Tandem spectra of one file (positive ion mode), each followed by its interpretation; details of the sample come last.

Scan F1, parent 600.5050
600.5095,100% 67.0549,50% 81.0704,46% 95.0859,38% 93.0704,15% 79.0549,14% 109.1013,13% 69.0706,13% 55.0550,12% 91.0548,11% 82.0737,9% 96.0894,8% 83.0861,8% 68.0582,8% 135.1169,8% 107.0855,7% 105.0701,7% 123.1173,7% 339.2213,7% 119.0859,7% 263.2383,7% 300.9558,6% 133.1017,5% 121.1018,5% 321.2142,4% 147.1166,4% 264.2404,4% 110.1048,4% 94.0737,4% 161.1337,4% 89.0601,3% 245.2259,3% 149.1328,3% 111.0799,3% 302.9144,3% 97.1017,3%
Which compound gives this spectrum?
Small ions: 149.1328 C11H17+, 147.1166 C11H15+, 135.1169 C10H15+, 133.1017 C10H13+, 123.1173 C9H15+, 121.1018 C9H13+, 119.0859 C9H11+, 109.1013 C8H13+, 107.0855 C8H11+, 105.0701 C8H9+, 97.1017 C7H13+, 95.0859 C7H11+, 93.0704 C7H9+, 91.0548 C7H7+, 89.0601 C4H9O2+, 83.0861 C6H11+, 81.0704 C6H9+, 79.0549 C6H7+, 69.0706 C5H9+, 67.0549 C5H7+, 55.0550 C4H7+. It comes off at 9.4 min. CE 40.

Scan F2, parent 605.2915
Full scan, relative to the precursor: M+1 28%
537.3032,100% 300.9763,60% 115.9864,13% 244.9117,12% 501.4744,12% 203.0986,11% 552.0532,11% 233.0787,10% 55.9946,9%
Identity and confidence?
Formula candidates: C25H50O14P+, score 0.14. It comes off at 8.5 min. CE 40.

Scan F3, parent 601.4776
67.0549,100%(C5H7+) 81.0704,90%(C6H9+) 95.0859,79%(C7H11+) 69.0705,51%(C5H9+) 55.0550,45%(C4H7+) 214.1178,39% 79.0547,34%(C6H7+) 93.0704,33%(C7H9+) 83.0861,30%(C6H11+) 109.1014,29%(C8H13+) 121.1015,21%(C9H13+) 91.0547,19%(C7H7+) 135.1167,17%(C10H15+) 123.1168,17%(C9H15+) 107.0859,16%(C8H11+) 97.1016,16%(C7H13+) 265.2524,14%(C18H33O+) 57.0707,13%(C4H9+) 263.2369,12%(C18H31O+) 300.9572,11% 105.0701,11%(C8H9+) 214.0915,11% 149.1326,8%(C11H17+) 133.1009,7%(C10H13+) 119.0856,7%(C9H11+) 137.1329,5%(C10H17+) 97.0652,5%(C6H9O+) 163.1483,5%(C12H19+) 71.0860,5%(C5H11+) 247.2410,4% 319.2640,4%(C21H35O2+)
Identity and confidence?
Ion formula probably C36H66NaO5+. The spectrum may be mixed. It comes off at 10.2 min. CE 40.

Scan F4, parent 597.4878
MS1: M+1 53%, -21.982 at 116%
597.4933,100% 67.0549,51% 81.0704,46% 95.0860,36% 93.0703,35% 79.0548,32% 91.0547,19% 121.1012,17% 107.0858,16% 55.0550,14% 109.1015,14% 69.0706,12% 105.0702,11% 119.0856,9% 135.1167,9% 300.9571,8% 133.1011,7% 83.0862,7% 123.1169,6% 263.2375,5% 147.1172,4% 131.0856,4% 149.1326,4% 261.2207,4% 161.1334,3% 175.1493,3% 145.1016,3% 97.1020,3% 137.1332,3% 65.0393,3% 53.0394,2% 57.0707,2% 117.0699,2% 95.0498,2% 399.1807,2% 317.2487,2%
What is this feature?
Small ions: 161.1334 C12H17+, 149.1326 C11H17+, 147.1172 C11H15+, 145.1016 C11H13+, 137.1332 C10H17+, 135.1167 C10H15+, 133.1011 C10H13+, 131.0856 C10H11+, 123.1169 C9H15+, 121.1012 C9H13+, 119.0856 C9H11+, 109.1015 C8H13+, 107.0858 C8H11+, 105.0702 C8H9+, 97.1020 C7H13+, 95.0860 C7H11+, 93.0703 C7H9+, 91.0547 C7H7+, 83.0862 C6H11+, 81.0704 C6H9+, 79.0548 C6H7+, 69.0706 C5H9+, 67.0549 C5H7+, 65.0393 C5H5+, 55.0550 C4H7+. It comes off at 8.6 min. CE 40.

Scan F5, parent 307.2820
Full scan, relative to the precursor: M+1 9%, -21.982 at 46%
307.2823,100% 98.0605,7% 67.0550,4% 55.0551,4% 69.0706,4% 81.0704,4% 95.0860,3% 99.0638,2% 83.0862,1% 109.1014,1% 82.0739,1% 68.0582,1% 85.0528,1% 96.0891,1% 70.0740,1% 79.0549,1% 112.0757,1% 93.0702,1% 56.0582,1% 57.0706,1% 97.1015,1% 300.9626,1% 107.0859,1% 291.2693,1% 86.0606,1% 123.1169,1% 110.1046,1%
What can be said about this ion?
Ion formula probably C20H36NO+. The selected precursor is its M+1 isotope peak. (p = 0.85). It comes off at 10.4 min. CE 40.

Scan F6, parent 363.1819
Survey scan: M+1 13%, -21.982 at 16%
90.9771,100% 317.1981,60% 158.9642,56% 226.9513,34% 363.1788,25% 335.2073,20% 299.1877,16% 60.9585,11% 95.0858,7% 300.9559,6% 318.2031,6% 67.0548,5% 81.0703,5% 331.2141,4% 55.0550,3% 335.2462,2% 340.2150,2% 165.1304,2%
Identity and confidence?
Small ions: 95.0858 C7H11+, 67.0548 C5H7+. It comes off at 10.4 min. CE 40.

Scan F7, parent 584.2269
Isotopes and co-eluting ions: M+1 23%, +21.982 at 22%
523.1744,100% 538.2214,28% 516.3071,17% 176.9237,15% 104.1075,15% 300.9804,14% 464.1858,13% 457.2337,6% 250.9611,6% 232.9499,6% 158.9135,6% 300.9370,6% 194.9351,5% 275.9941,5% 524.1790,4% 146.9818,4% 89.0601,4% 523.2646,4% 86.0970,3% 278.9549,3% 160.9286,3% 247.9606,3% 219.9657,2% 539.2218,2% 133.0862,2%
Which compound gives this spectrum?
Neutral losses: CH2O2 to 538.2214. Small ions: 104.1075 C5H14NO+. It comes off at 9.0 min. CE 40.

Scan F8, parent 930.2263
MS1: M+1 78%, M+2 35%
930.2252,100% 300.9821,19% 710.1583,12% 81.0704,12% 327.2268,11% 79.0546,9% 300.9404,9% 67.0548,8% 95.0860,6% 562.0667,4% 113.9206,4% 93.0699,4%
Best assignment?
Small ions: 95.0860 C7H11+, 93.0699 C7H9+, 81.0704 C6H9+, 79.0546 C6H7+, 67.0548 C5H7+. It comes off at 10.6 min. CE 40.

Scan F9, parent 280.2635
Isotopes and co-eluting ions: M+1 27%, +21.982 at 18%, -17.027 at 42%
280.2634,100%(C18H34NO+ precursor) 263.2362,54% 81.0703,47%(C6H9+ loss of C12H25NO) 95.0858,44%(C7H11+ loss of C11H23NO) 245.2261,44%(C18H29+ loss of H2O + NH3) 69.0704,37%(C5H9+) 109.1012,32%(C8H13+ loss of C10H21NO) 67.0548,31%(C5H7+) 55.0549,28%(C4H7+) 83.0860,25%(C6H11+ loss of C12H23NO) 97.1014,20%(C7H13+ loss of C11H21NO) 133.1010,17%(C10H13+ loss of C8H21NO) 93.0702,15%(C7H9+ loss of C11H25NO) 123.1167,14%(C9H15+ loss of C9H19NO) 57.0706,13%(C4H9+) 107.0858,11%(C8H11+ loss of C10H23NO) 82.9452,11% 135.1165,11%(C10H15+ loss of C8H19NO) 121.1011,11%(C9H13+ loss of C9H21NO) 119.0855,10%(C9H11+ loss of C9H23NO) 220.0602,10% 161.1320,9% 79.0546,9%(C6H7+) 149.1326,9%(C11H17+ loss of C7H17NO) 91.0544,9%(C7H7+ loss of C11H27NO) 114.0911,9%(C6H12NO+ loss of C12H22) 147.1166,8%(C11H15+ loss of C7H19NO) 137.1321,8%(C10H17+ loss of C8H17NO) 165.1632,7% 105.0699,7%(C8H9+ loss of C10H25NO) 163.1480,7%(C12H19+ loss of C6H15NO) 179.1797,7%(C13H23+ loss of C5H11NO) 217.9074,7% 150.0264,7% 151.1478,7%(C11H19+ loss of C7H15NO) 217.9352,7%
Identity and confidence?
Composition C18H34NO+; not identified further. (p = 1.00). It comes off at 8.3 min. CE 40.

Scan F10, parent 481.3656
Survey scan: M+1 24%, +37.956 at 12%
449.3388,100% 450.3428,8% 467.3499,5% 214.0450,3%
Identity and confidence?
Formula candidates: C25H54O6P+, score 0.53; C30H50NaO3+, score 0.09. If right, neutral C25H53O6P, [M+H]+. Under C25H54O6P+: fragment formulas: 467.3499 C24H52O6P+, 449.3388 C24H50O5P+. It comes off at 10.5 min. CE 40.

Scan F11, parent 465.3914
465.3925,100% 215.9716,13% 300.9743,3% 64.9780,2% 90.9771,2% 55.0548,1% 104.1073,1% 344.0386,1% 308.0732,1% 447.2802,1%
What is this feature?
Small ions: 104.1073 C5H14NO+, 55.0548 C4H7+. The spectrum may be mixed. It comes off at 8.4 min. CE 40.

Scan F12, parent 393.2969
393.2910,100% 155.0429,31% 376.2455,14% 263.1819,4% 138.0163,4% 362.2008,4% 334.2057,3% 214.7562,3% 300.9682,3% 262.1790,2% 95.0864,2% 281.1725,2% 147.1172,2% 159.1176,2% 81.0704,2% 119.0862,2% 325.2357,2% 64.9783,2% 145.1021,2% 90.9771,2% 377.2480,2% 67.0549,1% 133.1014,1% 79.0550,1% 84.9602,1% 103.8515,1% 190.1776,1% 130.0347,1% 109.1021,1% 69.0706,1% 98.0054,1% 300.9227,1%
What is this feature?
Small ions: 159.1176 C12H15+, 147.1172 C11H15+, 145.1021 C11H13+, 119.0862 C9H11+, 95.0864 C7H11+, 81.0704 C6H9+. The spectrum may be mixed. It comes off at 9.1 min. CE 40.

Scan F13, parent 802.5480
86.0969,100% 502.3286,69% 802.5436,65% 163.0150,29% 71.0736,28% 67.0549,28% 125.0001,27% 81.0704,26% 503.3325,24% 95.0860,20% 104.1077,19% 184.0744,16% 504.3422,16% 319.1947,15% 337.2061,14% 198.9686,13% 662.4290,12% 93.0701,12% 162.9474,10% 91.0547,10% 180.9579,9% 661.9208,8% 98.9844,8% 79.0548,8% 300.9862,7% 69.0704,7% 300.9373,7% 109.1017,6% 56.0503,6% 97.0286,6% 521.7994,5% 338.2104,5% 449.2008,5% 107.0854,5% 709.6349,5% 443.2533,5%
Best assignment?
Small ions: 109.1017 C8H13+, 107.0854 C8H11+, 104.1077 C5H14NO+, 97.0286 C5H5O2+, 95.0860 C7H11+, 93.0701 C7H9+, 91.0547 C7H7+, 86.0969 C5H12N+, 81.0704 C6H9+, 79.0548 C6H7+, 69.0704 C5H9+, 67.0549 C5H7+, 56.0503 C3H6N+. It comes off at 9.3 min. CE 40.

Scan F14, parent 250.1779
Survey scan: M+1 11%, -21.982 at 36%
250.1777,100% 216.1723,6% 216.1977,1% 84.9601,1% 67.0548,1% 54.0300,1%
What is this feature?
Ion formula probably C13H25NNaO2+. It comes off at 10.1 min. CE 40.

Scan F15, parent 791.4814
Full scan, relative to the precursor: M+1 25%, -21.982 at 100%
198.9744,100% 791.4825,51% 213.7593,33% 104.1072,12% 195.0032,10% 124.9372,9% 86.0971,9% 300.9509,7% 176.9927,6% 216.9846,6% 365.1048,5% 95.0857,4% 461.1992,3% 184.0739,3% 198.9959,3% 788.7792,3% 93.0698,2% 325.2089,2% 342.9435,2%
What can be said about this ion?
Small ions: 104.1072 C5H14NO+, 86.0971 C5H12N+. It comes off at 9.2 min. CE 40.

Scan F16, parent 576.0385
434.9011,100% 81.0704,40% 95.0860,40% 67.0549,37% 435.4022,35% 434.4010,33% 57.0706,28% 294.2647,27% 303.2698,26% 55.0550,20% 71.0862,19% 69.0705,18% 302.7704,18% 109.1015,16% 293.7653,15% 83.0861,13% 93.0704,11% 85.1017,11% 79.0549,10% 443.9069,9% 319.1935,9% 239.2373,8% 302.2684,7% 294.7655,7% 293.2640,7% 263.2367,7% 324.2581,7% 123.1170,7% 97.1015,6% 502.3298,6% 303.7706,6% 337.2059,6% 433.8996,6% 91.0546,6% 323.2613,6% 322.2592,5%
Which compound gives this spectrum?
Small ions: 123.1170 C9H15+, 109.1015 C8H13+, 97.1015 C7H13+, 95.0860 C7H11+, 93.0704 C7H9+, 91.0546 C7H7+, 85.1017 C6H13+, 83.0861 C6H11+, 81.0704 C6H9+, 79.0549 C6H7+, 71.0862 C5H11+, 69.0705 C5H9+, 67.0549 C5H7+, 57.0706 C4H9+, 55.0550 C4H7+. The spectrum may be mixed. It comes off at 9.9 min. CE 40.

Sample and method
Species: Triticum aestivum
Instrument: Thermo Q Exactive HF-X Orbitrap
This injection: extract: 80% methanol; strain: Zhoumai 22; material: grain; method: positive polarity, C18; sample source: wheat grains; chromatography: Reversed phase; Thermo Hypersil GOLD C18 (100 x 2.1mm, 1.9um)
Data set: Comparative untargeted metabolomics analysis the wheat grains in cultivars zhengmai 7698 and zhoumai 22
